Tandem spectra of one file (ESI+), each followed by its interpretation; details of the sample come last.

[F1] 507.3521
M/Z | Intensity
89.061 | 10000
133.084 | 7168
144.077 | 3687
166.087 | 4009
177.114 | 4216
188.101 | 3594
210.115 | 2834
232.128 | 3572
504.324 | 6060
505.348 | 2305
Fragments with one fitting formula: 166.087 C9H12NO2+. Retention 450 s.

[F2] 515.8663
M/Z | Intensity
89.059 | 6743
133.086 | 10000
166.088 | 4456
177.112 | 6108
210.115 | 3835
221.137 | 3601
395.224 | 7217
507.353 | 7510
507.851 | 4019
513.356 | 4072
Fragments with one fitting formula: 133.086 C6H13O3+, 89.059 C4H9O2+. Possible markers: 133.086 (polyethylene glycol unit), 89.059 (polyethylene glycol unit). Retention 450 s.

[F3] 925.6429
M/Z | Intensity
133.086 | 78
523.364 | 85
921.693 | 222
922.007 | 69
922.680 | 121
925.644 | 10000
Best ion formula, uncertain: C46H94NaO16+. Another ion of the same compound would help confirm this. Retention 451 s.

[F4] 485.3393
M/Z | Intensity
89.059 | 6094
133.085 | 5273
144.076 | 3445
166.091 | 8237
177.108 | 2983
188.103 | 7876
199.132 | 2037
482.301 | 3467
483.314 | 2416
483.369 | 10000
Fragments with one fitting formula: 144.076 C5H10N3O2+. Retention 451 s.

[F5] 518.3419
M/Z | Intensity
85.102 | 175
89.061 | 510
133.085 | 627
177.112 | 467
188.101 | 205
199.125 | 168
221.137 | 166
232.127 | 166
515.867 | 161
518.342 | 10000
Unassigned. Retention 452 s.

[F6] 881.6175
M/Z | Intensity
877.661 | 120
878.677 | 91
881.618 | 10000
Best ion formula, uncertain: C44H90NaO15+. Another ion of the same compound would help confirm this. Retention 452 s.

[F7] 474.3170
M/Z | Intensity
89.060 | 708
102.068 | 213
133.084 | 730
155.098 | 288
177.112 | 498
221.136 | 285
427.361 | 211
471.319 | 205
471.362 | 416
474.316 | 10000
Fragments with one fitting formula: 89.060 C4H9O2+. Possible markers: 89.060 (polyethylene glycol unit). Retention 452 s.

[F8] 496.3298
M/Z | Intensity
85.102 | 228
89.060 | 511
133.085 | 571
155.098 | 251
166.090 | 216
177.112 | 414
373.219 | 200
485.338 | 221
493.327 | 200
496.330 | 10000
Fragments with one fitting formula: 89.060 C4H9O2+. Possible markers: 89.060 (polyethylene glycol unit). Retention 452 s.

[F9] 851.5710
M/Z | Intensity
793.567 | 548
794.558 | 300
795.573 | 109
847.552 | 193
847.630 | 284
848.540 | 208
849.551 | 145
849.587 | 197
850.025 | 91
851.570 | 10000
Not annotated. Retention 453 s.

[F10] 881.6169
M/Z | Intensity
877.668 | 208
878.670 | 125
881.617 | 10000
The ion is C44H90NaO15+. Another ion of the same compound would help confirm this. Retention 453 s.

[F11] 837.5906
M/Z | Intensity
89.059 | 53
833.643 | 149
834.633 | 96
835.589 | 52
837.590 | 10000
Best ion formula, uncertain: C42H86NaO14+. Another ion of the same compound would help confirm this. Retention 453 s.

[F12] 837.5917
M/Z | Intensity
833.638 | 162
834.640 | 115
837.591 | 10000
Best ion formula, uncertain: C42H86NaO14+. Another ion of the same compound would help confirm this. Retention 454 s.

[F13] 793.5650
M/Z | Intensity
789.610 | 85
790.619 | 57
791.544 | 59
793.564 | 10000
Best ion formula, uncertain: C40H82NaO13+. Another ion of the same compound would help confirm this. Retention 455 s.

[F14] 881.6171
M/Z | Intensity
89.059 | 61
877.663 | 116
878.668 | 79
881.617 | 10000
Best ion formula, uncertain: C44H90NaO15+. Another ion of the same compound would help confirm this. Retention 455 s.

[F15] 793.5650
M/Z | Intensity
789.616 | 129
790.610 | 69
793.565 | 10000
Best ion formula, uncertain: C40H82NaO13+. Another ion of the same compound would help confirm this. Retention 456 s.
